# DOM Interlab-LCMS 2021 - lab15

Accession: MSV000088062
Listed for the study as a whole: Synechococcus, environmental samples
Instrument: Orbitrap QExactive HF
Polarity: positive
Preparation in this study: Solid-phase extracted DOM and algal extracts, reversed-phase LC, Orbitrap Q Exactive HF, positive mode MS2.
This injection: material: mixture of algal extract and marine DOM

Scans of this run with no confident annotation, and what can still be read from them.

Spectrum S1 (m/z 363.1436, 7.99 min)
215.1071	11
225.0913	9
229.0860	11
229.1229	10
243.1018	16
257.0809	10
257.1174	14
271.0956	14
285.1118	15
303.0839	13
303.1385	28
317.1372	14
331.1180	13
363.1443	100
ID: C19H23O7+; most likely C19H22O7 as [M+H]+. No structure assigned.
Peak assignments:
363.1443 C19H23O7+ precursor
331.1180 C18H19O6+ (loss of CH4O)
285.1118 C17H17O4+ (loss of C2H6O3)
257.1174 C16H17O3+
257.0809 C15H13O4+
243.1018 C15H15O3+
229.1229 C15H17O2+
229.0860 C14H13O3+
225.0913 C15H13O2+
215.1071 C14H15O2+

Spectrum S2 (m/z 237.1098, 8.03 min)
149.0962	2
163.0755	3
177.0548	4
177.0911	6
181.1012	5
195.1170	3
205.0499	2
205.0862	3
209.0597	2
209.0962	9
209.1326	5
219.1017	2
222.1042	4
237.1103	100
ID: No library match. Formula: undetermined.

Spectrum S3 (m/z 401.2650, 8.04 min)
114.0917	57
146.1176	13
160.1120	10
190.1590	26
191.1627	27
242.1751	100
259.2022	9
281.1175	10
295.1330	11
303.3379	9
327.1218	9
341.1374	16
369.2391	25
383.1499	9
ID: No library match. Formula candidates: C20H37N2O6+ (score 0.16, explains 54%). Mass differences fit CH4O to 369.2391. By mass alone: 160.1120 C11H14N+, 146.1176 C7H16NO2+, 114.0917 C6H12NO+.

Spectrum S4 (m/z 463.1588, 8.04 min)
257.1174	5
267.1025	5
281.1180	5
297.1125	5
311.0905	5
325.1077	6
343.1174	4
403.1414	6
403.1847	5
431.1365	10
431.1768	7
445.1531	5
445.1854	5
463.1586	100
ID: Best ion formula, uncertain: C23H27O10+.
Peak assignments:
463.1586 C23H27O10+ precursor
343.1174 C19H19O6+
325.1077 C19H17O5+
297.1125 C18H17O4+
281.1180 C18H17O3+
267.1025 C17H15O3+
257.1174 C16H17O3+

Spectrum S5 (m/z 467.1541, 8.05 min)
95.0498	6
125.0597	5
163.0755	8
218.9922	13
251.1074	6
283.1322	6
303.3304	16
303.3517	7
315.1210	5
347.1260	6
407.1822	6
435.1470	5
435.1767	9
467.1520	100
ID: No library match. Formula: undetermined. By mass alone: 125.0597 C7H9O2+, 95.0498 C6H7O+.

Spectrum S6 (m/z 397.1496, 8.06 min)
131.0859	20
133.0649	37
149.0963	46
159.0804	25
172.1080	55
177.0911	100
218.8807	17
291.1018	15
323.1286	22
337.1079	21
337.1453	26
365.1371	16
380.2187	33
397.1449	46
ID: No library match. Formula: undetermined. By mass alone: 172.1080 C7H14N3O2+, 149.0963 C10H13O+, 131.0859 C10H11+.

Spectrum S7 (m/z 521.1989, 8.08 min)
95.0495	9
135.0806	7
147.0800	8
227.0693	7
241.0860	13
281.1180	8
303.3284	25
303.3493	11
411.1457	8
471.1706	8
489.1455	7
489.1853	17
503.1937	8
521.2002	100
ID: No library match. Formula: undetermined. By mass alone: 135.0806 C9H11O+, 95.0495 C6H7O+.

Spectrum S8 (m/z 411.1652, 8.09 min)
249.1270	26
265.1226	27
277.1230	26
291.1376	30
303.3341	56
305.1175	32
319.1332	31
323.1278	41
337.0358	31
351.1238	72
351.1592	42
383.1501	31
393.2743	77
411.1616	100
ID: Best ion formula, uncertain: C20H27O9+. Another ion of the same compound would help confirm this.

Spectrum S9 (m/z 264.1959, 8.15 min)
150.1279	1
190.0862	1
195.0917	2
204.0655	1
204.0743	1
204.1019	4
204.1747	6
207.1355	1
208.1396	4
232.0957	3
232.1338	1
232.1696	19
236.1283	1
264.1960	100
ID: C16H26NO2+; most likely C16H25NO2 as [M+H]+. No structure assigned.
Peak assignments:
264.1960 C16H26NO2+ precursor
232.1696 C15H22NO+ (loss of CH4O)
204.1747 C14H22N+ (loss of C2H4O2)
150.1279 C10H16N+

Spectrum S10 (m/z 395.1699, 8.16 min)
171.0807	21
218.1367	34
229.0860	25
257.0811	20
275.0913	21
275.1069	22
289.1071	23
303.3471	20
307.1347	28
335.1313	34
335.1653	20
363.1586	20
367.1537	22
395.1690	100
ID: Best ion formula, uncertain: C20H27O8+.
Peak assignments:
395.1690 C20H27O8+ precursor
289.1071 C16H17O5+
275.1069 C19H15O2+
275.0913 C15H15O5+
229.0860 C14H13O3+
171.0807 C12H11O+
Candidates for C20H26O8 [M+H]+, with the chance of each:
C=C1C(=O)OC2C=C(C)C3(O)OC(C)(CC(OC(=O)C(C)C)C12)C(=O)C3OC: 0.10
none of these: 0.90

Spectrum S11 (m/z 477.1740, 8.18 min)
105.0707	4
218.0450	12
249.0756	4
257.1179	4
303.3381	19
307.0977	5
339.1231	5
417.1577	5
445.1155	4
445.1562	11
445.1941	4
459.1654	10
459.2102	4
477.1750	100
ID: Best ion formula, uncertain: C24H29O10+. A better scan would help confirm this.

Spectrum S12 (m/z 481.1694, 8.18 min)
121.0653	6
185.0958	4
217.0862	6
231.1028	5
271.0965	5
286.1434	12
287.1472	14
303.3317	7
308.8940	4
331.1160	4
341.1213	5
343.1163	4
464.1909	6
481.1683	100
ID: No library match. Formula: undetermined. By mass alone: 121.0653 C8H9O+.

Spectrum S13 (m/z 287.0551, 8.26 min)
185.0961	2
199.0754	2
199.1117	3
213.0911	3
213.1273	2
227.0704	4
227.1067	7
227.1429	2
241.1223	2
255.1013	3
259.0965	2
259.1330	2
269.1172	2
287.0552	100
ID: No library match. Formula: undetermined.

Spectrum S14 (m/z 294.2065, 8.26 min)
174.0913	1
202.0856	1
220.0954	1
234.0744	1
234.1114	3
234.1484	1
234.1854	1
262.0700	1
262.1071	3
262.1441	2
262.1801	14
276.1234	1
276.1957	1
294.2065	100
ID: C17H28NO3+; most likely C17H27NO3 as [M+H]+. No structure assigned.
Peak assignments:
294.2065 C17H28NO3+ precursor
276.1957 C17H26NO2+ (loss of H2O)
262.1801 C16H24NO2+ (loss of CH4O)
234.1854 C15H24NO+ (loss of C2H4O2)
234.1484 C14H20NO2+ (loss of C3H8O)

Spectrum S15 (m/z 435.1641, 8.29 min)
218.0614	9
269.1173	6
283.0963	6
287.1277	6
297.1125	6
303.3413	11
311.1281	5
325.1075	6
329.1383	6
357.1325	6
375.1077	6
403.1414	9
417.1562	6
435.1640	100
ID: Best ion formula, uncertain: C22H27O9+.
Peak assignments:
435.1640 C22H27O9+ precursor
417.1562 C22H25O8+ (loss of H2O)
375.1077 C19H19O8+ (loss of C3H8O)
329.1383 C19H21O5+
325.1075 C19H17O5+
311.1281 C19H19O4+
297.1125 C18H17O4+
287.1277 C17H19O4+
283.0963 C17H15O4+
269.1173 C17H17O3+
